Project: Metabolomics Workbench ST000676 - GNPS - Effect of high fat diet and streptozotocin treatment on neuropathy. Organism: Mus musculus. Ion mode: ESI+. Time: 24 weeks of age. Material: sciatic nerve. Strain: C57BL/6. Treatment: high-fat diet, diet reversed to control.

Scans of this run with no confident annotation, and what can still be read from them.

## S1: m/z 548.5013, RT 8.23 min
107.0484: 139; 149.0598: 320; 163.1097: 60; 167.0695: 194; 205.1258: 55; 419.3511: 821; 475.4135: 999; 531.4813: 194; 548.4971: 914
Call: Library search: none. Ranked ion formulas (unconfirmed): C35H66NO3+ (77% of fragment height). If right, neutral C35H65NO3, [M+H]+. Under C35H66NO3+: fragments: 475.4135 C31H55O3+, 419.3511 C27H47O3+, 167.0695 C9H11O3+, 149.0598 C9H9O2+, 107.0484 C7H7O+.

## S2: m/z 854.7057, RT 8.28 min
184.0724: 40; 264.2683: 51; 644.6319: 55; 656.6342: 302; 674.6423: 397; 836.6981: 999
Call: A weak lead: HexCer 44:2;O3, C50H95NO9, [M+H]+.
Peak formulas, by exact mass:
  264.2683 C18H34N+
  644.6319 C43H82NO2+
  656.6342 C44H82NO2+
  674.6423 C44H84NO3+
  836.6981 C50H94NO8+

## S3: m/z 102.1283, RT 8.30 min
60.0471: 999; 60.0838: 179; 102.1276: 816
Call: Best ion formula, uncertain: C6H16N+.

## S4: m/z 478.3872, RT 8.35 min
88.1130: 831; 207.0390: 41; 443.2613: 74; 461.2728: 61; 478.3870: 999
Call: Best ion formula, uncertain: C29H52NO4+. Class: Steroids and steroid derivatives.
Peak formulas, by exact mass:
  88.1130 C5H14N+
  478.3870 C29H52NO4+ (precursor)

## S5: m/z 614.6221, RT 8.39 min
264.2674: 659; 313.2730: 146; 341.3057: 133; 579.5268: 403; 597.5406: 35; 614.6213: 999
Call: A weak lead: Cer 42:1;O2, C42H83NO3, [M+H-2H2O]+.

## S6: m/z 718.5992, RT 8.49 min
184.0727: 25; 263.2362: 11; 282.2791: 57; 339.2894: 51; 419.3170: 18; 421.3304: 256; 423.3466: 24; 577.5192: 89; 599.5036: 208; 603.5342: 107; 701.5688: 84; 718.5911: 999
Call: Best ion formula, uncertain: C44H80NO6+.
Peak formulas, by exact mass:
  263.2362 C18H31O+
  282.2791 C18H36NO+
  339.2894 C21H39O3+
  419.3170 C26H43O4+
  421.3304 C26H45O4+
  423.3466 C26H47O4+
  577.5192 C37H69O4+
  599.5036 C39H67O4+
  603.5342 C39H71O4+
  701.5688 C44H77O6+
  718.5911 C44H80NO6+ (precursor)

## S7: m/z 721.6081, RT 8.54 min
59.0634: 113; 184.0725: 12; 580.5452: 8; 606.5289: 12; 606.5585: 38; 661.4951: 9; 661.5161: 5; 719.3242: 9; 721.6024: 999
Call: Ion formula C43H81N2O6+; adduct and structure open. Another ion of the same compound would help confirm this.

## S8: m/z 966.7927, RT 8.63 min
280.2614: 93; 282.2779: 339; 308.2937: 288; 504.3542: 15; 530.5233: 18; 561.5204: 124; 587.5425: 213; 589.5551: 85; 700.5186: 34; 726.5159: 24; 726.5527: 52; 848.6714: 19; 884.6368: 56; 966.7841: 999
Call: Ion C57H109NO8P+, likely [M+H]+ of C57H108NO8P; structure open. A better scan would help confirm this.
Peak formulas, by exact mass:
  280.2614 C18H34NO+
  282.2779 C18H36NO+
  308.2937 C20H38NO+
  561.5204 C37H69O3+
  589.5551 C39H73O3+
  726.5527 C42H79O7P+•
  966.7841 C57H109NO8P+ (precursor)

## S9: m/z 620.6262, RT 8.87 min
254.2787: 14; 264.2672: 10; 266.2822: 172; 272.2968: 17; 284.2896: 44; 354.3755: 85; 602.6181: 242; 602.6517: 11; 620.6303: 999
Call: Best ion formula, uncertain: C41H80NO2+. The selected precursor is its M+2 isotope peak.

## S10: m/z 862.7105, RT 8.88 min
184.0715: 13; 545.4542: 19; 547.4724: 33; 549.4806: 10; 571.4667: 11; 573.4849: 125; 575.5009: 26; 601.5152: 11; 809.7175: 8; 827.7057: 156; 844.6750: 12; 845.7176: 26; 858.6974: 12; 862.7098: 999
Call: Ion formula C50H97NNaO8+; adduct and structure open. Class: Sphingolipids. Another ion of the same compound would help confirm this.
Peak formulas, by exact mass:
  545.4542 C33H62NaO4+
  547.4724 C35H63O4+
  549.4806 C33H66NaO4+
  571.4667 C35H64NaO4+
  573.4849 C35H66NaO4+
  601.5152 C37H70NaO4+
  809.7175 C50H97O7+
  862.7098 C50H97NNaO8+ (precursor)

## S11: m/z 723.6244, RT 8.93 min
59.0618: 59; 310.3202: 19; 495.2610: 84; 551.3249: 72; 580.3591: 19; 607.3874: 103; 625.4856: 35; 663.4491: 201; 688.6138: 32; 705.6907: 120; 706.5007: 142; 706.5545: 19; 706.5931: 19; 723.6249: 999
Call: Best ion formula, uncertain: C43H83N2O6+. Another ion of the same compound would help confirm this.

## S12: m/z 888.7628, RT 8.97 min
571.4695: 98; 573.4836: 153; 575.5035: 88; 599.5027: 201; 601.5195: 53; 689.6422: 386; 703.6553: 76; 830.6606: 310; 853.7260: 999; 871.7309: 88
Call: Ion C55H102NO7+, likely [M+NH4]+ of C55H98O7; structure open. Class: Glycerolipids.
Peak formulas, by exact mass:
  571.4695 C37H63O4+
  573.4836 C37H65O4+
  575.5035 C37H67O4+
  599.5027 C39H67O4+
  601.5195 C39H69O4+
  689.6422 C45H85O4+
  703.6553 C46H87O4+
  853.7260 C55H97O6+
  871.7309 C55H99O7+

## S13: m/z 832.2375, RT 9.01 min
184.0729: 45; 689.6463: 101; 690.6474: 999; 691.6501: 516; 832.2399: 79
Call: Likely siloxane background ion. A better scan would help confirm this.

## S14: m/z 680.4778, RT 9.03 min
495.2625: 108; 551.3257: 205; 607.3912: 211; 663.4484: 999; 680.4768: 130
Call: Tentatively Tris(2,4-di-tert-butylphenyl)phosphate, CC(C)(C)c1ccc(OP(=O)(Oc2ccc(C(C)(C)C)cc2C(C)(C)C)Oc2ccc(C(C)(C)C)cc2C(C)(C)C)c(C(C)(C)C)c1 (C42H63O4P, [M+NH4]+). Class: Organic phosphoric acids and derivatives.
Ranked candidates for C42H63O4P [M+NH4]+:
  Tris(2,4-di-tert-butylphenyl)phosphate, CC(C)(C)c1ccc(OP(=O)(Oc2ccc(C(C)(C)C)cc2C(C)(C)C)Oc2ccc(C(C)(C)C)cc2C(C)(C)C)c(C(C)(C)C)c1 (61%)
  tris(3,5-ditert-butylphenyl) phosphate, CC(C)(C)c1cc(OP(=O)(Oc2cc(C(C)(C)C)cc(C(C)(C)C)c2)Oc2cc(C(C)(C)C)cc(C(C)(C)C)c2)cc(C(C)(C)C)c1 (4%)
  none of these (35%)
Peak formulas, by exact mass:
  495.2625 C30H40O4P+
  551.3257 C34H48O4P+
  607.3912 C38H56O4P+
  663.4484 C42H64O4P+
  680.4768 C42H67NO4P+ (precursor)

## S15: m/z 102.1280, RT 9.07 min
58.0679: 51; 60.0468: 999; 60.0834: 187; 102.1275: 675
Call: Best ion formula, uncertain: C6H16N+.

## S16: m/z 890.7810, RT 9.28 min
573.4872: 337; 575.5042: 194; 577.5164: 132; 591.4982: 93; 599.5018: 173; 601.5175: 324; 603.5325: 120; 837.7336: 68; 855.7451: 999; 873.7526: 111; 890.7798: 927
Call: Best ion formula, uncertain: C55H104NO7+.
Peak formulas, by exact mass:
  573.4872 C37H65O4+
  575.5042 C37H67O4+
  577.5164 C37H69O4+
  591.4982 C37H67O5+
  601.5175 C39H69O4+
  603.5325 C39H71O4+
  837.7336 C55H97O5+
  855.7451 C55H99O6+
  873.7526 C55H101O7+
  890.7798 C55H104NO7+ (precursor)

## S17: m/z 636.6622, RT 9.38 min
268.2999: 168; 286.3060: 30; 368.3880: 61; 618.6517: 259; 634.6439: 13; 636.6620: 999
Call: Tentatively N-[(2S,3R)-3-hydroxyoctadecan-2-yl]tetracosanamide, CCCCCCCCCCCCCCCCCCCCCCCC(=O)NC(C)C(O)CCCCCCCCCCCCCCC or a related isomer (C42H85NO2, [M+H]+).
Ranked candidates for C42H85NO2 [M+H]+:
  N-[(2S,3R)-3-hydroxyoctadecan-2-yl]tetracosanamide, CCCCCCCCCCCCCCCCCCCCCCCC(=O)NC(C)C(O)CCCCCCCCCCCCCCC (53%)
  N-(1-hydroxyoctadecan-2-yl)tetracosanamide, CCCCCCCCCCCCCCCCCCCCCCCC(=O)NC(CO)CCCCCCCCCCCCCCCC (5%)
  none of these (42%)
Peak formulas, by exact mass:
  268.2999 C18H38N+
  368.3880 C24H50NO+
  618.6517 C42H84NO+
  636.6620 C42H86NO2+ (precursor)

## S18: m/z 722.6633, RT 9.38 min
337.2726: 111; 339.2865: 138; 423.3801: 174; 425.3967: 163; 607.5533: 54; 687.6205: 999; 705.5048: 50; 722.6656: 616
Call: Ion formula C45H88NO5+; adduct and structure open. A better scan would help confirm this.

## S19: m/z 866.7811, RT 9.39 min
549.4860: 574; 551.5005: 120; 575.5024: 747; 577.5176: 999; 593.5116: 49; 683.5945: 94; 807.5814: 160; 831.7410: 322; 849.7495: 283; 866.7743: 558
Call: Ion C53H104NO7+, likely [M+NH4]+ of C53H100O7; structure open. Class: Glycerolipids.
Peak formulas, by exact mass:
  549.4860 C35H65O4+
  551.5005 C35H67O4+
  577.5176 C37H69O4+
  593.5116 C37H69O5+
  831.7410 C53H99O6+
  849.7495 C53H101O7+
  866.7743 C53H104NO7+ (precursor)

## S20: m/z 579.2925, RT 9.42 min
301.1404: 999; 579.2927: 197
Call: Ion formula C32H44NaO8+; adduct and structure open. A better scan would help confirm this.

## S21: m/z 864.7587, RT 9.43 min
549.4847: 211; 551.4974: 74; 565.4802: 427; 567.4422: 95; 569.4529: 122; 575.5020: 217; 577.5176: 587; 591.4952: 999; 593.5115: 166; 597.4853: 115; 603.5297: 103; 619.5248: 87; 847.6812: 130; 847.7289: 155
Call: Best ion formula, uncertain: C53H102NO7+.
Peak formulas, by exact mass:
  549.4847 C35H65O4+
  565.4802 C35H65O5+
  575.5020 C37H67O4+
  577.5176 C37H69O4+
  591.4952 C37H67O5+
  593.5115 C37H69O5+
  603.5297 C39H71O4+
  619.5248 C39H71O5+

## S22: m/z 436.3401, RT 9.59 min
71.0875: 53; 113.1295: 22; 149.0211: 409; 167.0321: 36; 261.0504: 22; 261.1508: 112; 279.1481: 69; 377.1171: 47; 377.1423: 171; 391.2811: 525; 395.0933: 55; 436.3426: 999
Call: Ion formula C26H46NO4+; adduct and structure open. A better scan would help confirm this.

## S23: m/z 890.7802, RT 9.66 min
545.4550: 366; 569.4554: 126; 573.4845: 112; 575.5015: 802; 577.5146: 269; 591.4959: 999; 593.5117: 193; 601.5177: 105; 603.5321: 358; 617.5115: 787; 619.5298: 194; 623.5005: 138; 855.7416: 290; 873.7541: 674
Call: Best ion formula, uncertain: C55H104NO7+.
Peak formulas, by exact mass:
  545.4550 C35H61O4+
  573.4845 C37H65O4+
  575.5015 C37H67O4+
  577.5146 C37H69O4+
  591.4959 C37H67O5+
  593.5117 C37H69O5+
  601.5177 C39H69O4+
  603.5321 C39H71O4+
  617.5115 C39H69O5+
  619.5298 C39H71O5+
  855.7416 C55H99O6+
  873.7541 C55H101O7+

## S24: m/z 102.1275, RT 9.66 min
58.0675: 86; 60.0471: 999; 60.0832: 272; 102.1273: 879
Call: Best ion formula, uncertain: C6H16N+. Much of the strong signal is not assigned to this ion.

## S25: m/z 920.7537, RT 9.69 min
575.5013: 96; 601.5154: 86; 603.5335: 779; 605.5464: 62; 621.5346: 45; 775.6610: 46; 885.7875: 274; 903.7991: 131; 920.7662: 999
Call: Best ion formula, uncertain: C59H100NO6+.

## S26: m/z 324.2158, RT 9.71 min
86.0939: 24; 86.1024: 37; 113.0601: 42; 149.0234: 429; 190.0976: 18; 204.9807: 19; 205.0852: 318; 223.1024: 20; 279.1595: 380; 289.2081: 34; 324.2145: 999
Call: Ion formula C18H30NO4+; adduct and structure open. A better scan would help confirm this.
Peak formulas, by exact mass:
  113.0601 C6H9O2+
  149.0234 C8H5O3+
  279.1595 C16H23O4+
  324.2145 C18H30NO4+ (precursor)

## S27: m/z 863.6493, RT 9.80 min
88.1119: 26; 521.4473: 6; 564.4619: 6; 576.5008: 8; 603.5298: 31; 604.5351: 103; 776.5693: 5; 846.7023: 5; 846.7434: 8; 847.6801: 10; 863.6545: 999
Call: Best ion formula, uncertain: C53H92KO6+.
Peak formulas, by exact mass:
  521.4473 C35H62K+
  603.5298 C39H71O4+
  604.5351 C41H73K+•
  863.6545 C53H92KO6+ (precursor)

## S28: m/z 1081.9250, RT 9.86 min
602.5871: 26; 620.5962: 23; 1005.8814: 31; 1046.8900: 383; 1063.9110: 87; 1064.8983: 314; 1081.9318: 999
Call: Ion C64H125N2O10+, likely [M+NH4]+ of C64H121NO10; structure open.
Ranked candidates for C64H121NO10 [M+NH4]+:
  CCCCCCCCCCCCCC=CC(O)C(COC1OC(CO)C(O)C(O)C1O)NC(=O)CCCCCCCCCC=CCCCCCCCCCCCCCCOC(=O)CCCCCCCCCCCCC (9%)
  CCCCCCC=CCCCCCCCCCC(=O)OC1C(OCC(NC(=O)C(O)CCCCCCCCCCCCCCCCCCCC)C(O)C=CCCCCCCCCCCCCC)OC(CO)C(O)C1O (5%)
  CCCCCCCCC=CCCCCCCCC(=O)OCCCCCCCCCCCCCCCCCCCCCCCCCC(=O)NC(COC1OC(CO)C(O)C(O)C1O)C(O)C=CCCCCCCCCC (4%)
  CCCCCCCCC=CCCCCCCCC(=O)OCCCCCCCCCCCCCCCCCCCCCC(=O)NC(COC1OC(CO)C(O)C(O)C1O)C(O)C=CCCCCCCCCCCCCC (in silico) (4%)
  CCCCCCCCC=CCCCCCCCC(=O)OCCCCCCCCCCCCCCCCCCCCCCCC(=O)NC(COC1OC(CO)C(O)C(O)C1O)C(O)C=CCCCCCCCCCCC (in silico) (3%)
  none of these (75%)
Peak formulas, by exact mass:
  602.5871 C40H76NO2+
  620.5962 C40H78NO3+
  1005.8814 C61H117N2O8+
  1046.8900 C64H120NO9+
  1064.8983 C64H122NO10+
  1081.9318 C64H125N2O10+ (precursor)

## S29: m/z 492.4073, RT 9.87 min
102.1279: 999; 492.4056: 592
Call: Best ion formula, uncertain: C30H54NO4+.
Peak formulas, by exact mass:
  102.1279 C6H16N+
  492.4056 C30H54NO4+ (precursor)
